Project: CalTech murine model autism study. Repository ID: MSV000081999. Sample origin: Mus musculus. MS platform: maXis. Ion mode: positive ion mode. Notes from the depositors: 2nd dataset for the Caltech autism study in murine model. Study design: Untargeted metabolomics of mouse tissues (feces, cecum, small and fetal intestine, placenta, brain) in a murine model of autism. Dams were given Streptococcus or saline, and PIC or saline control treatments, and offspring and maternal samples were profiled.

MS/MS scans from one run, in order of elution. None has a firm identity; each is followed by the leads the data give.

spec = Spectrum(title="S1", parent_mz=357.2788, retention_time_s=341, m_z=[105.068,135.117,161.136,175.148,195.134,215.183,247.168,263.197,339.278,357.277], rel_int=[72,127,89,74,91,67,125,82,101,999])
The ion is C24H37O2+.

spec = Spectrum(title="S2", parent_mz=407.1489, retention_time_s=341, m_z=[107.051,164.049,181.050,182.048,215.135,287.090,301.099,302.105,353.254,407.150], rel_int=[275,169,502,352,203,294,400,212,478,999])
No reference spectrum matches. No formula scored well.

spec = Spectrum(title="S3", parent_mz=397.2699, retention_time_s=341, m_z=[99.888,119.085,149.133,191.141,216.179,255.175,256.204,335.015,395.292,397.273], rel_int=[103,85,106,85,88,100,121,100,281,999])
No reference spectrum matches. No formula scored well. Small ions: 149.133 C11H17+, 119.085 C9H11+.

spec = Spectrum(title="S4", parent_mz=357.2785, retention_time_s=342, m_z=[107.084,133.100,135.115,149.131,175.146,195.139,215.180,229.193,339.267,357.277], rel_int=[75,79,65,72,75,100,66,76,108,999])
The ion is C24H37O2+.

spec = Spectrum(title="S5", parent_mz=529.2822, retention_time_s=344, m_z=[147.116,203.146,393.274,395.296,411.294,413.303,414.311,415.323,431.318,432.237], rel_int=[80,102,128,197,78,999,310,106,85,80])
The ion is C27H45O8S+. Much of the strong signal is not assigned to this ion.

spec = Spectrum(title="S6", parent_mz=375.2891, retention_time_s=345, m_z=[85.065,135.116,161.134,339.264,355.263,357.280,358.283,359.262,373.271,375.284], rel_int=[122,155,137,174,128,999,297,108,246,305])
The ion is C24H39O3+.

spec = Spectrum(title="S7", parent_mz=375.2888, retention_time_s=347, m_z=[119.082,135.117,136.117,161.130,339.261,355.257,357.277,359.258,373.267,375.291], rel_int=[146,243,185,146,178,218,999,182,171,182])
The ion is C24H39O3+. Much of the strong signal is not assigned to this ion.

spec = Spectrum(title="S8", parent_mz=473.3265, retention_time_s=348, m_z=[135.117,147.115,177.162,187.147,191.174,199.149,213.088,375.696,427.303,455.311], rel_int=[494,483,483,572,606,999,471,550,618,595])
Tentative composition C29H45O5+. This scan alone may not settle the call.

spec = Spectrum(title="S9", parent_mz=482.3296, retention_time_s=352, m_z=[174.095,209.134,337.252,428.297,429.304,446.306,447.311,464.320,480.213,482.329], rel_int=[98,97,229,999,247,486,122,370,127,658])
[M+H]+ of C27H47NO4S; a weak lead is CSCCNC(=O)CCC(C)C1CCC2C3C(O)CC4CC(O)CCC4(C)C3CC(O)C12C or something close to it.
Peak formulas, by exact mass: 337.252 = C24H33O+ | 428.297 = C27H42NOS+ | 446.306 = C27H44NO2S+ | 482.329 = C27H48NO4S+ precursor
Candidates for C27H47NO4S [M+H]+, with the chance of each: CSCCNC(=O)CCC(C)C1CCC2C3C(O)CC4CC(O)CCC4(C)C3CC(O)C12C: 41% | CSCCNC(=O)CCC(C)C1CCC2C3C(O)C(O)C4CC(O)CCC4(C)C3CCC12C: 12% | other: 47%

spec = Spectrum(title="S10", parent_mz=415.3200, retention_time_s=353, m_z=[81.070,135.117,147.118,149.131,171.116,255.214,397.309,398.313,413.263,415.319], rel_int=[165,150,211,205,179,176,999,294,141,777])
The ion is C27H43O3+.

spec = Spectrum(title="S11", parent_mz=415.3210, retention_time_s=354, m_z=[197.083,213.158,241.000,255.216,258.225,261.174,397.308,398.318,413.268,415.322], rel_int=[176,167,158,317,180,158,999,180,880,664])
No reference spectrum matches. No formula scored well.

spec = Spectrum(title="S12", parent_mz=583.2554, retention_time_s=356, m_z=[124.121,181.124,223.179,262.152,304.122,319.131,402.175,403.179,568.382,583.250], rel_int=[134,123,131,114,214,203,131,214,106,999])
Tentative composition C33H35N4O6+. This scan alone may not settle the call.

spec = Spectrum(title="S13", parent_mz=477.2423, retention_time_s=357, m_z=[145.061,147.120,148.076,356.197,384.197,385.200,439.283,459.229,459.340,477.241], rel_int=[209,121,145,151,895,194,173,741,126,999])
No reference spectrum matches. No formula scored well. Small ions: 145.061 C5H9N2O3+.

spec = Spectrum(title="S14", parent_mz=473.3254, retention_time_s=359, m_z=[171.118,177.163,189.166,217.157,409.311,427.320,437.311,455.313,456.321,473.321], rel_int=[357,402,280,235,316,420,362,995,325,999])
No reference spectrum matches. No formula scored well. Precursor loses H2O to 455.313, CH2O2 to 427.320.

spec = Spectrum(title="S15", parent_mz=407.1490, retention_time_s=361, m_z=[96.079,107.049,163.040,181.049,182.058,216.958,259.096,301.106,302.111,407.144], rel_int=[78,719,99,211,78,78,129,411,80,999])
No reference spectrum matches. No formula scored well. Small ions: 107.049 C7H7O+.
